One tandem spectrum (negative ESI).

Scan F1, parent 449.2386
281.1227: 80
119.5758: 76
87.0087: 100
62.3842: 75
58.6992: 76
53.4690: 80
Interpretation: Tentative composition C21H37O10-. This ion alone may not settle the call. Some main peaks are unassigned, so the spectrum may be mixed. The spectrum may be mixed. Retention 1700 s. Energy setting: 30.

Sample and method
Species: Caenorhabditis elegans
Instrument: Thermo Orbitrap ID-X Tribrid
This injection: medium: NGM plates with OP50, 51 mM NaCl; time: day 1 adult; genotype: wild type; material: whole worms (day 1 adults); method: negative mode lipidomics, C18; sample source: C.Elegans tissue
Data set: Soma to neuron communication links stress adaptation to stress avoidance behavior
